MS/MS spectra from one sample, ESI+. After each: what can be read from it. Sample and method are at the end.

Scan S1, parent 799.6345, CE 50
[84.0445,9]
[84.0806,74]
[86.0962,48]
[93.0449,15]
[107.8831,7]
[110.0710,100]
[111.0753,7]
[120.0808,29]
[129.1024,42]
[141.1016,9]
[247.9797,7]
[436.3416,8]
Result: By mass alone: 129.1024 C6H13N2O+, 120.0808 C8H10N+, 110.0710 C5H8N3+, 93.0449 C5H5N2+, 86.0962 C5H12N+, 84.0806 C5H10N+, 84.0445 C4H6NO+. No formula scored well. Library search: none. The spectrum may be mixed. RT 836 s.

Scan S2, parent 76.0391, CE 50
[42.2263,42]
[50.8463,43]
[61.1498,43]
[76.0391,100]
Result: Tentative composition C2H6NO2+. A better scan would help confirm this. Some main peaks are unassigned, so the spectrum may be mixed. RT 854 s.

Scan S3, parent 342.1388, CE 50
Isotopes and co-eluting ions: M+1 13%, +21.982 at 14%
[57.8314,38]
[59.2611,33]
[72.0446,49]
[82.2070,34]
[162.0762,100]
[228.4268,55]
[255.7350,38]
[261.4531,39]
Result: The ion is C12H24NO10+. Some main peaks are unassigned, so the spectrum may be mixed. RT 886 s.

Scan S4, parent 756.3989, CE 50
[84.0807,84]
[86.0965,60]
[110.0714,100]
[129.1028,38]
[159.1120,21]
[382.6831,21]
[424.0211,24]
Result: By mass alone: 110.0714 C5H8N3+, 86.0965 C5H12N+, 84.0807 C5H10N+. No formula scored well. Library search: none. The spectrum may be mixed. RT 881 s.

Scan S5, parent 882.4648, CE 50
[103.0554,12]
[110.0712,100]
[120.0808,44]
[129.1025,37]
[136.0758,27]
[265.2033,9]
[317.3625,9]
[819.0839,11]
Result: By mass alone: 136.0758 C8H10NO+, 129.1025 C6H13N2O+, 120.0808 C8H10N+, 110.0712 C5H8N3+. No formula scored well. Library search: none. The spectrum may be mixed. RT 880 s.

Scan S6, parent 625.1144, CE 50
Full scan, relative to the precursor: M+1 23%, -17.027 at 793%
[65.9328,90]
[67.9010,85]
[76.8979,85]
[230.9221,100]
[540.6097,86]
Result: Likely inorganic or metal-containing ion. RT 851 s.

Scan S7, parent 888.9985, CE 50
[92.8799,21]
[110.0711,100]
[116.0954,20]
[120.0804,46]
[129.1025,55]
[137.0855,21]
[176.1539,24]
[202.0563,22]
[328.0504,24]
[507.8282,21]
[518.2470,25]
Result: By mass alone: 129.1025 C6H13N2O+, 120.0804 C8H10N+, 110.0711 C5H8N3+. No formula scored well. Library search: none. The spectrum may be mixed. RT 879 s.

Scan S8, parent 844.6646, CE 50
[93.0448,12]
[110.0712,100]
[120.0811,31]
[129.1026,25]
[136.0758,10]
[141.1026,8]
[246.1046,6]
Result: By mass alone: 141.1026 C7H13N2O+, 136.0758 C8H10NO+, 129.1026 C6H13N2O+, 120.0811 C8H10N+, 110.0712 C5H8N3+, 93.0448 C5H5N2+. No formula scored well. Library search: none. The spectrum may be mixed. RT 853 s.

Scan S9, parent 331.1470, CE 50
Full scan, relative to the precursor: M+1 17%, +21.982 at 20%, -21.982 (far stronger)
[62.0118,38]
[211.1048,100] C8H16N2NaO3+ (loss of C4H8O4)
[229.9770,44]
[284.7556,48]
Result: [M+Na]+ of C12H24N2O7; best candidate, uncertain: fructosyl-lysine, NC(CCCCNCC(=O)C(O)C(O)C(O)CO)C(=O)O. Another ion of the same compound would help confirm this. RT 873 s.

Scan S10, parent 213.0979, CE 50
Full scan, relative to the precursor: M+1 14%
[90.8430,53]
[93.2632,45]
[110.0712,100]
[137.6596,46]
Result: The ion is C8H13N4O3+. A better scan would help confirm this. Some main peaks are unassigned, so the spectrum may be mixed. RT 820 s.

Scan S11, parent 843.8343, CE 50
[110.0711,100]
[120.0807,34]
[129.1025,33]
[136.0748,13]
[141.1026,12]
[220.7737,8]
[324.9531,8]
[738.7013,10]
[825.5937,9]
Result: By mass alone: 129.1025 C6H13N2O+, 120.0807 C8H10N+, 110.0711 C5H8N3+. No formula scored well. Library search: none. The spectrum may be mixed. RT 822 s.

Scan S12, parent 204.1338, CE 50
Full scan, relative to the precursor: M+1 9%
[76.0605,8]
[84.0807,100] C5H10N+ (loss of C3H8N2O3)
[129.1021,23] C6H13N2O+ (loss of C2H5NO2)
[130.0859,20] C6H12NO2+ (loss of C2H6N2O)
[147.1131,17] C6H15N2O2+ (loss of C2H3NO)
[197.8184,8]
Result: [M+H]+ of C8H17N3O3; a weak lead is GK dipeptide, NCCCCC(NC(=O)CN)C(=O)O or something close to it. Likely class: Carboxylic acids and derivatives. RT 857 s.
Chance of each structure for C8H17N3O3 [M+H]+: GK dipeptide, NCCCCC(NC(=O)CN)C(=O)O 0.51; lysylglycine, NCCCCC(N)C(=O)NCC(=O)O 0.10; something else 0.39

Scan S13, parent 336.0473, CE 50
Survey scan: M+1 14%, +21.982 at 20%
[57.3729,16]
[73.6640,14]
[89.1949,17]
[97.0286,46] C5H5O2+
[124.0395,100] C6H6NO2+ (*[n+]1cccc(C(=O)[O-])c1)
[323.8463,16]
Result: Best structure, with high confidence: nicotinate mononucleotide, O=C([O-])c1ccc[n+](C2OC(COP(=O)(O)O)C(O)C2O)c1 (C11H14NO9P, [M+H]+). RT 855 s.
Chance of each structure for C11H14NO9P [M+H]+: nicotinate mononucleotide, O=C([O-])c1ccc[n+](C2OC(COP(=O)(O)O)C(O)C2O)c1 0.92; something else 0.08

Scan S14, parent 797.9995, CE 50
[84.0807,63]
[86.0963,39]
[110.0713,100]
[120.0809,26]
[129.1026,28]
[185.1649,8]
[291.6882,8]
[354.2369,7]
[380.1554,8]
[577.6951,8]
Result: By mass alone: 129.1026 C6H13N2O+, 120.0809 C8H10N+, 110.0713 C5H8N3+, 86.0963 C5H12N+, 84.0807 C5H10N+. No formula scored well. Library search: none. The spectrum may be mixed. RT 845 s.

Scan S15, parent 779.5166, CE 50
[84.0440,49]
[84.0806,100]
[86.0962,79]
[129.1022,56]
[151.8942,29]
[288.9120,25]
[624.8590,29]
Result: By mass alone: 129.1022 C6H13N2O+, 86.0962 C5H12N+, 84.0806 C5H10N+, 84.0440 C4H6NO+. No formula scored well. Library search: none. The spectrum may be mixed. RT 864 s.

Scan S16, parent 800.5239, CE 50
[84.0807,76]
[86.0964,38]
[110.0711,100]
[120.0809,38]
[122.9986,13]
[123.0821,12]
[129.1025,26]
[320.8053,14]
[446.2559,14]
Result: By mass alone: 129.1025 C6H13N2O+, 120.0809 C8H10N+, 110.0711 C5H8N3+, 86.0964 C5H12N+, 84.0807 C5H10N+. No formula scored well. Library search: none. The spectrum may be mixed. RT 866 s.

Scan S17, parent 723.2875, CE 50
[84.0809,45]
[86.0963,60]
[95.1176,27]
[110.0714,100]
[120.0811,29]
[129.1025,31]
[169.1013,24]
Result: By mass alone: 169.1013 C13H13+, 129.1025 C6H13N2O+, 120.0811 C8H10N+, 110.0714 C5H8N3+, 86.0963 C5H12N+, 84.0809 C5H10N+. No formula scored well. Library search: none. RT 838 s.

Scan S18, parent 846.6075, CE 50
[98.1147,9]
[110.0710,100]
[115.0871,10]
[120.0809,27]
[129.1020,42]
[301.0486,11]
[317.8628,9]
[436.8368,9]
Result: By mass alone: 129.1020 C6H13N2O+, 120.0809 C8H10N+, 110.0710 C5H8N3+. No formula scored well. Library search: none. RT 837 s.

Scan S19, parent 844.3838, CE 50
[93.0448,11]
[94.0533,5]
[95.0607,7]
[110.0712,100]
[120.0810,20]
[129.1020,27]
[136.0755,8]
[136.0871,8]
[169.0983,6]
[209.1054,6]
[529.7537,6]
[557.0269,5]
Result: By mass alone: 136.0871 C7H10N3+, 136.0755 C8H10NO+, 129.1020 C6H13N2O+, 120.0810 C8H10N+, 110.0712 C5H8N3+, 95.0607 C5H7N2+, 93.0448 C5H5N2+. No formula scored well. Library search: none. The spectrum may be mixed. RT 851 s.

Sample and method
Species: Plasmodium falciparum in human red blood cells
Acquired on: Thermo Orbitrap Exploris 240
This injection: treatment: vehicle (DMSO); material: red blood cells; health: infected; time: 8 h; strain: PfD7-GFP; chromatography: HILIC; Atlantis Premier BEH Z-HILIC (100 x 2.1mm, 1.7um)
Data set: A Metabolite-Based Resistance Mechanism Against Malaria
